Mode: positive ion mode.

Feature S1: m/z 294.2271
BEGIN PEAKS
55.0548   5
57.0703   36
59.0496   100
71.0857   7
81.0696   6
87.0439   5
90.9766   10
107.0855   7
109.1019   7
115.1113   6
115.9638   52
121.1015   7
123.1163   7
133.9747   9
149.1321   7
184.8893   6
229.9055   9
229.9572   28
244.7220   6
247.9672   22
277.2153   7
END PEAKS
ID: Ion C14H32NO5+, likely [M+NH4]+ of C14H28O5; structure open. A better scan would help confirm this. Confidence 0.78. Retention time: 636 s.
Peak formulas, by exact mass: 55.0548: C4H7+; 57.0703: C4H9+; 59.0496: C3H7O+; 71.0857: C5H11+; 81.0696: C6H9+; 87.0439: C4H7O2+; 107.0855: C8H11+; 109.1019: C8H13+; 115.1113: C7H15O+; 121.1015: C9H13+; 123.1163: C9H15+; 149.1321: C11H17+

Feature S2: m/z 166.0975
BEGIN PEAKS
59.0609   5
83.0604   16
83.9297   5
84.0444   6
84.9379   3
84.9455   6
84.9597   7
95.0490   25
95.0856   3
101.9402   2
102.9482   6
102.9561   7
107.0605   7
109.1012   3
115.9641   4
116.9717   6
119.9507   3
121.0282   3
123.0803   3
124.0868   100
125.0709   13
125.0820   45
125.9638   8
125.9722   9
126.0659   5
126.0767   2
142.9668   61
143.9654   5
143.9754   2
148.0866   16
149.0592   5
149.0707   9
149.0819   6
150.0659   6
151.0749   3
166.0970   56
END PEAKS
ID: Ion C8H12N3O+, likely [M+H]+ of C8H11N3O; structure open. Confidence 0.79. Retention time: 635 s.
Peak formulas, by exact mass: 59.0609: C2H7N2+; 83.0604: C4H7N2+; 84.0444: C4H6NO+; 95.0490: C6H7O+; 107.0605: C6H7N2+; 124.0868: C6H10N3+; 125.0709: C6H9N2O+; 126.0659: C5H8N3O+; 148.0866: C8H10N3+; 149.0707: C8H9N2O+; 150.0659: C7H8N3O+; 166.0970: C8H12N3O+ (precursor)

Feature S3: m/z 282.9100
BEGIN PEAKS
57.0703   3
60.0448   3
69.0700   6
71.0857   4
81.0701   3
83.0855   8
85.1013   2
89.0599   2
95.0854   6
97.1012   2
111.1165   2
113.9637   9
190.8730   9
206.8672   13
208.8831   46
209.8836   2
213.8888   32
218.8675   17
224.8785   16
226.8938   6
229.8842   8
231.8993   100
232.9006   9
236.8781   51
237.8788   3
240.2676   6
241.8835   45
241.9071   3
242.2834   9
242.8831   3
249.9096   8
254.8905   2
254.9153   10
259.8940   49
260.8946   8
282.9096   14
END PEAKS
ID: Reads as inorganic or metal-containing ion. Confidence 0.80. Retention time: 634 s.

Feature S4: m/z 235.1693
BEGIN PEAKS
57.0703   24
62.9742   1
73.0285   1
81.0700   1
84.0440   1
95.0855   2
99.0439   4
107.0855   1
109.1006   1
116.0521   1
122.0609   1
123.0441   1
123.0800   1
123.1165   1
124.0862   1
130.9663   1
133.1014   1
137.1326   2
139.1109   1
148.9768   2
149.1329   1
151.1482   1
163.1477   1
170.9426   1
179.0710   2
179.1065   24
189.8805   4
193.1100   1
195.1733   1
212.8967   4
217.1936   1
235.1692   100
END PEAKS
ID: Tentatively 3,5-Ditert-butyl-4-hydroxybenzaldehyde, CC(C)(C)c1cc(C=O)cc(C(C)(C)C)c1O or a related isomer (C15H22O2, [M+H]+). Confidence 0.55. Retention time: 638 s.
Ranked candidates for C15H22O2 [M+H]+: 0.43 3,5-Ditert-butyl-4-hydroxybenzaldehyde, CC(C)(C)c1cc(C=O)cc(C(C)(C)C)c1O; 0.06 3,5-Di-tert-butylsalicylaldehyde, CC(C)(C)c1cc(C=O)c(O)c(C(C)(C)C)c1; 0.51 not listed
Peak formulas, by exact mass: 57.0703: C4H9+; 73.0285: C3H5O2+; 81.0700: C6H9+; 95.0855: C7H11+; 99.0439: C5H7O2+; 107.0855: C8H11+; 123.0441: C7H7O2+; 123.0800: C8H11O+; 123.1165: C9H15+; 137.1326: C10H17+; 139.1109: C9H15O+; 149.1329: C11H17+; 163.1477: C12H19+; 179.1065: C11H15O2+; 235.1692: C15H23O2+ (precursor)

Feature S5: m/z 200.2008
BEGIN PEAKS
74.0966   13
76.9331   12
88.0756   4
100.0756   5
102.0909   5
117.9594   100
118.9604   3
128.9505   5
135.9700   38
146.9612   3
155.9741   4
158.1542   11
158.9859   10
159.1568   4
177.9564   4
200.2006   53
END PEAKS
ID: Ion C12H26NO+, likely [M+H]+ of C12H25NO; structure open. Much of the strong signal is not assigned to this ion. Retention time: 637 s.

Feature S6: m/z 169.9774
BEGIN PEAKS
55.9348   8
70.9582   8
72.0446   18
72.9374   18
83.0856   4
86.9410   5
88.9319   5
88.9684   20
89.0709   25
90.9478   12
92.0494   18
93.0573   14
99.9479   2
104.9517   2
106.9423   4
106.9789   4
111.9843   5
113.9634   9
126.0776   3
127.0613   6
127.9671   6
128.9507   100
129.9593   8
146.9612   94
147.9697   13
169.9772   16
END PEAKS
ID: Reads as inorganic or metal-containing ion. Confidence 0.80. Retention time: 644 s.

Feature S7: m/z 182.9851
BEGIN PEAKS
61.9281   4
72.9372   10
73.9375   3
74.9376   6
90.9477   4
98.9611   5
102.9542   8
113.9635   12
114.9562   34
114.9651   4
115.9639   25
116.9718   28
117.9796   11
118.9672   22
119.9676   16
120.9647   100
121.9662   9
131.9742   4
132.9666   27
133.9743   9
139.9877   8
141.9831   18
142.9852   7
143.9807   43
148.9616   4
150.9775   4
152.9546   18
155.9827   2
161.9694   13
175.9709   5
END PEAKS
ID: Reads as inorganic or metal-containing ion. Confidence 0.80. Retention time: 628 s.

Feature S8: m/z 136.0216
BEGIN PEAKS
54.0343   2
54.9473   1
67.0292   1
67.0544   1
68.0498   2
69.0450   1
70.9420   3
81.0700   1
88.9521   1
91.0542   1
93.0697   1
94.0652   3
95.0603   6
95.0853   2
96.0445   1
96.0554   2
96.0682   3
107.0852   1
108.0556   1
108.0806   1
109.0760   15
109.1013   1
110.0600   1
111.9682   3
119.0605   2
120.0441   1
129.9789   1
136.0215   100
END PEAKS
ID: Ion formula probably C7H6NS+. The call may need more than this one scan. Retention time: 639 s.

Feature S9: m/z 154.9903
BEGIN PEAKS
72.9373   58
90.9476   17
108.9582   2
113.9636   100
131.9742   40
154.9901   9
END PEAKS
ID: Reads as inorganic or metal-containing ion. Confidence 0.80. Retention time: 640 s.

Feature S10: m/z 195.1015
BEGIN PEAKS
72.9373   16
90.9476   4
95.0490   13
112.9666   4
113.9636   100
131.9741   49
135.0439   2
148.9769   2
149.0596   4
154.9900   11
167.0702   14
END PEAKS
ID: Ion formula probably C11H15O3+. Much of the strong signal is not assigned to this ion. Retention time: 633 s.

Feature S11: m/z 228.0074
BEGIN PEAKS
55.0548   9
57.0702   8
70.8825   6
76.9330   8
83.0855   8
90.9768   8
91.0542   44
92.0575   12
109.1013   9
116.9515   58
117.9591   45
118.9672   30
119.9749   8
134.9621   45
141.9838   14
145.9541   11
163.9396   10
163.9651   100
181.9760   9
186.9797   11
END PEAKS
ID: Reads as inorganic or metal-containing ion. Confidence 0.80. Retention time: 630 s.

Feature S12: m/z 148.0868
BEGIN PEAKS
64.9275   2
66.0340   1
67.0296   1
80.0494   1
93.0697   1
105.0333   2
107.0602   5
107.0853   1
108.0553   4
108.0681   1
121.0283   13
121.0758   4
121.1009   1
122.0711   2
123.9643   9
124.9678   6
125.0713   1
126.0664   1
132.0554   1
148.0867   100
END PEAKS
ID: The ion is C8H10N3+. Retention time: 633 s.

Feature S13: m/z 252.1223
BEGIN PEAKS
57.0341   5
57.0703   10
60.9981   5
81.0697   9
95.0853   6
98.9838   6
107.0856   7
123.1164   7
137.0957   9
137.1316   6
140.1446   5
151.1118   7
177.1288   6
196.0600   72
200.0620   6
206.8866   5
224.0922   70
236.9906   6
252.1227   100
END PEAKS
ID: Tentatively CCOC(=O)c1cc(C(=O)OCC)c(C)nc1C or a related isomer (C13H17NO4, [M+H]+). Confidence 0.52. Retention time: 632 s.
Ranked candidates for C13H17NO4 [M+H]+: 0.40 CCOC(=O)c1cc(C(=O)OCC)c(C)nc1C; 0.08 diethyl 2-ethylpyridine-3,5-dicarboxylate, CCOC(=O)c1cnc(CC)c(C(=O)OCC)c1; 0.52 not listed
Peak formulas, by exact mass: 57.0341: C3H5O+; 57.0703: C4H9+; 81.0697: C6H9+; 95.0853: C7H11+; 107.0856: C8H11+; 123.1164: C9H15+; 137.0957: C9H13O+; 137.1316: C10H17+; 151.1118: C10H15O+; 196.0600: C9H10NO4+; 224.0922: C11H14NO4+; 252.1227: C13H18NO4+ (precursor)

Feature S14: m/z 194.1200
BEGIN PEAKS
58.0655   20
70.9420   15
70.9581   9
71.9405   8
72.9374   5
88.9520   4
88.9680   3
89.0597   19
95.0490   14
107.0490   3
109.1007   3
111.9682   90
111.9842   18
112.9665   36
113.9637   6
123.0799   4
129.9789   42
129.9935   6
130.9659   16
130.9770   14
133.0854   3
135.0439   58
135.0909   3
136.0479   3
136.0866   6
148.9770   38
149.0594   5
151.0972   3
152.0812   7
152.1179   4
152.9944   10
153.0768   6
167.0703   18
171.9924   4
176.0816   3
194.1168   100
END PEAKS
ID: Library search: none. Formula: undetermined. Retention time: 637 s.

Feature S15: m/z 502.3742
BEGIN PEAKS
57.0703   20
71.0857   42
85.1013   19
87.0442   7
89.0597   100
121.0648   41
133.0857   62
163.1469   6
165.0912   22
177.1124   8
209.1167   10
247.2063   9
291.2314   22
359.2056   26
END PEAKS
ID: Tentatively CCCCCCCCCc1ccc(OCCOCCOCCOCCOCCOCCO)cc1 or a related isomer (C27H48O7, [M+NH4]+). Confidence 0.51. Retention time: 645 s.
Ranked candidates for C27H48O7 [M+NH4]+: 0.21 CCCCCCC(C)(C)c1ccc(OCCOCCOCCOCCOCCOCCO)cc1; 0.14 CCCCCCCCCc1ccc(OCCOCCOCCOCCOCCOCCO)cc1; 0.65 not listed
Peak formulas, by exact mass: 57.0703: C4H9+; 71.0857: C5H11+; 85.1013: C6H13+; 87.0442: C4H7O2+; 121.0648: C8H9O+; 165.0912: C10H13O2+; 209.1167: C12H17O3+; 247.2063: C17H27O+; 359.2056: C18H31O7+

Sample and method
Mass spectrometer: Q Exactive
Study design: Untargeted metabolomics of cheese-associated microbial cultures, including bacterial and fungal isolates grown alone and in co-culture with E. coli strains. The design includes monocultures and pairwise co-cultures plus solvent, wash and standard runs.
Run type: blank
Method: C18 RP-UHPLC positive, Q Exactive
Dataset: cheese cultures - Jan 2018
Accession: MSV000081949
